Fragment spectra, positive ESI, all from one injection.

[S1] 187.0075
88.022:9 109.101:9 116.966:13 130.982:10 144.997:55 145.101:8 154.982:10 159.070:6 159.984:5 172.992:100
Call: Neutral losses: C2H2O to 144.997. RT 90 s.

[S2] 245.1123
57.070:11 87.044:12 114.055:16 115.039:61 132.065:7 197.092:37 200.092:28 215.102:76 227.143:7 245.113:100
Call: Neutral losses: CH2O to 215.102, CH3NO to 200.092. By mass alone: 132.065 C5H10NO3+, 115.039 C5H7O3+, 114.055 C5H8NO2+, 87.044 C4H7O2+, 57.070 C4H9+. Formula candidates: C10H17N2O5+ 0.89. Top candidate: [M+H]+ of C10H16N2O5. RT 90 s.

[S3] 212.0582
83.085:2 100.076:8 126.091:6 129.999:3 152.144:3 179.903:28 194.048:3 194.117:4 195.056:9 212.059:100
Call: Neutral losses: H2O to 194.048. By mass alone: 83.085 C6H11+. RT 103 s.

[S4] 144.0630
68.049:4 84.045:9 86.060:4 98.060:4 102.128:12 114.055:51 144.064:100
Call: No confident match or formula. RT 114 s.

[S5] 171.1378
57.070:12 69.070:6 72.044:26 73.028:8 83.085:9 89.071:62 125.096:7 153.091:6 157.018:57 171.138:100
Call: Neutral losses: C2H6O to 125.096. Ion C10H19O2+, likely [M+H]+ of C10H18O2; structure open. RT 117 s.

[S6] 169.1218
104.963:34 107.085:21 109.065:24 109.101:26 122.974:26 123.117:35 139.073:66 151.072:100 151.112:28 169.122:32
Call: Neutral losses: H2O to 151.112, CH2O2 to 123.117, C2H4O2 to 109.101. Ion C10H17O2+, likely [M+H]+ of C10H16O2; structure open. Much of the strong signal is not assigned to this ion. RT 141 s.

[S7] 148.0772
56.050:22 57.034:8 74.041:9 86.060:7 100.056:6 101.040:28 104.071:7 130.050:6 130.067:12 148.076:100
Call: Neutral losses: H2O to 130.067. By mass alone: 86.060 C4H8NO+, 57.034 C3H5O+, 56.050 C3H6N+. RT 186 s.

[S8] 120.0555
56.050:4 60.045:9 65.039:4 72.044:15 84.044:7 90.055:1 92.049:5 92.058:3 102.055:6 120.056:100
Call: The ion is C6H6N3+. RT 192 s.

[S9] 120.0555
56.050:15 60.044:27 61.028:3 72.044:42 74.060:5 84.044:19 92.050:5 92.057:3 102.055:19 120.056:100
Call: The ion is C6H6N3+. RT 237 s.

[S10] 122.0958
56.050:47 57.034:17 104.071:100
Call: The ion is C8H12N+. RT 272 s.

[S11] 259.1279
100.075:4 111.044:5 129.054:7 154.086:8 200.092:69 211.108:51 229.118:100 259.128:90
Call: Neutral losses: CH2O to 229.118. Ion formula probably C14H20NaO3+. The call may need more than this one scan. (p = 0.54). RT 291 s.

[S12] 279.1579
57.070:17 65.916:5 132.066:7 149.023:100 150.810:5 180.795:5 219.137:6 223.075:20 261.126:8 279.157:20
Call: [M+H]+ of C16H22O4; a weak lead is Dibutyl phthalate, CCCCOC(=O)c1ccccc1C(=O)OCCCC or something close to it. Class: Benzene and substituted derivatives. (p = 0.52). RT 294 s.
Chance of each structure for C16H22O4 [M+H]+: Dibutyl phthalate, CCCCOC(=O)c1ccccc1C(=O)OCCCC: 0.52 | Diisobutyl phthalate, CC(C)COC(=O)c1ccccc1C(=O)OCC(C)C: 0.15 | not listed: 0.33

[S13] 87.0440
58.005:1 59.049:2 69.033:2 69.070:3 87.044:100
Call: Neutral losses: H2O to 69.033, CO to 59.049. Ion C4H7O2+, likely [M+H]+ of C4H6O2; structure open. (p = 0.96). RT 331 s.
Chance of each structure for C4H6O2 [M+H]+: gamma-Butyrolactone, O=C1CCCO1: 0.16 | CC(=O)C(C)=O: 0.07 | Crotonic acid, CC=CC(=O)O: 0.06 | not listed: 0.71

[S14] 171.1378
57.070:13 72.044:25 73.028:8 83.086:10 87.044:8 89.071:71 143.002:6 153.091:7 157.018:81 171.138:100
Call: Ion C10H19O2+, likely [M+H]+ of C10H18O2; structure open. RT 415 s.

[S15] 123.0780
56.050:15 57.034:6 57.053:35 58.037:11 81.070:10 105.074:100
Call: By mass alone: 81.070 C6H9+, 57.034 C3H5O+, 56.050 C3H6N+. RT 416 s.

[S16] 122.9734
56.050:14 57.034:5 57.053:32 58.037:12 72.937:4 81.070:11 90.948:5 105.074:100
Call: No confident match or formula. RT 422 s.

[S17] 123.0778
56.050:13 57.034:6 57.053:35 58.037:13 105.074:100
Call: By mass alone: 57.034 C3H5O+, 56.050 C3H6N+. RT 487 s.

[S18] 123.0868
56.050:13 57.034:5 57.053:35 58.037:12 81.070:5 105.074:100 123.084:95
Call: Not annotated. RT 488 s.

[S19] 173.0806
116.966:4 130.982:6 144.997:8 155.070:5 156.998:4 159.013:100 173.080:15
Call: Ion formula probably C8H13O4+. May be an in-source fragment. Much of the strong signal is not assigned to this ion. RT 490 s.

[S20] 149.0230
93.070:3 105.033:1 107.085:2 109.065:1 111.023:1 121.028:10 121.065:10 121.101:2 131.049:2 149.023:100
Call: Neutral losses: CO to 121.028, CO2 to 105.033. Ion formula probably C8H5O3+. This scan alone may not settle the call. RT 493 s.

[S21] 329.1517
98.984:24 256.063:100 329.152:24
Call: Tentatively tiapride, CCN(CC)CCNC(=O)c1cc(S(C)(=O)=O)ccc1OC (C15H24N2O4S, [M+H]+). Class: Benzene and substituted derivatives. (p = 0.69). RT 548 s.
Chance of each structure for C15H24N2O4S [M+H]+: tiapride, CCN(CC)CCNC(=O)c1cc(S(C)(=O)=O)ccc1OC: 0.69 | CCN(CC)CCNC(=O)c1cc(S(=O)(=O)CC)ccc1O (in silico): 0.03 | not listed: 0.28

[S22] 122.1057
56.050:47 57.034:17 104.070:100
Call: No confident match or formula. RT 557 s.

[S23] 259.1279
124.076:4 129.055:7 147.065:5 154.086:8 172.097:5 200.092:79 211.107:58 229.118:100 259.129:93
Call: Neutral losses: CH2O to 229.118. Ion formula probably C11H19N2O5+. (p = 0.83). RT 563 s.

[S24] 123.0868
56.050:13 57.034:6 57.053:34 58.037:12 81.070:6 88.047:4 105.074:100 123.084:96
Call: No confident match or formula. RT 566 s.

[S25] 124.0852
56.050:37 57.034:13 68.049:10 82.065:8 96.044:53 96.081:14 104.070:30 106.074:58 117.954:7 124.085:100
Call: Neutral losses: H2O to 106.074. By mass alone: 96.081 C6H10N+, 82.065 C5H8N+, 68.049 C4H6N+, 56.050 C3H6N+. RT 592 s.

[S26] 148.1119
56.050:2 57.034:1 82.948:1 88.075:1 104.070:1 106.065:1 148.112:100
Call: Neutral losses: C3H6 to 106.065. Ion C10H14N+, likely [M+H]+ of C10H13N; structure open. RT 615 s.

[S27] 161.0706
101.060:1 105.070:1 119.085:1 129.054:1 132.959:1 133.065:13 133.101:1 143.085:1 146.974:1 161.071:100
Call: Ion C9H9N2O+, likely [M+H]+ of C9H8N2O; structure open. RT 683 s.

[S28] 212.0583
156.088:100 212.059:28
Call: Unknown. RT 769 s.

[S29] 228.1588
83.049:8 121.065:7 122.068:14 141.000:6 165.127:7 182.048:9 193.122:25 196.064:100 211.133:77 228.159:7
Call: Neutral losses: NH3 to 211.133, H2O + NH3 to 193.122. The ion is C12H22NO3+. RT 774 s.

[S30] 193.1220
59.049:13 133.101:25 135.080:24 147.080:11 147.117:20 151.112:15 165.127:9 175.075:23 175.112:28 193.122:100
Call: Neutral losses: H2O to 175.112, C2H2O to 151.112, CH2O2 to 147.117, C2H4O2 to 133.101. The ion is C12H17O2+. This scan alone may not settle the call. (p = 0.98). RT 794 s.

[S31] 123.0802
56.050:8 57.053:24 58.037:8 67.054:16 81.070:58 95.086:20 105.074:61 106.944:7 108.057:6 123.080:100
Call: Neutral losses: CO to 95.086, C2H2O to 81.070. Ion C8H11O+, likely [M+H]+ of C8H10O; structure open. RT 901 s.

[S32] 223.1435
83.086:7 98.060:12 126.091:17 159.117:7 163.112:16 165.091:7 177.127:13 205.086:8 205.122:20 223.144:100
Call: The ion is C12H19N2O2+. This scan alone may not settle the call. (p = 0.96). RT 906 s.

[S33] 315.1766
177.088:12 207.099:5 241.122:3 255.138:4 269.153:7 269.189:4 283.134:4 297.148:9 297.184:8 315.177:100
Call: Unassigned. RT 953 s.

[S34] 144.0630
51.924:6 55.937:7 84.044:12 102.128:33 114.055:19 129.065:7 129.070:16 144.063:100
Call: Unknown. RT 1045 s.

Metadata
Mass spectrometer: Q Exactive HF
Sample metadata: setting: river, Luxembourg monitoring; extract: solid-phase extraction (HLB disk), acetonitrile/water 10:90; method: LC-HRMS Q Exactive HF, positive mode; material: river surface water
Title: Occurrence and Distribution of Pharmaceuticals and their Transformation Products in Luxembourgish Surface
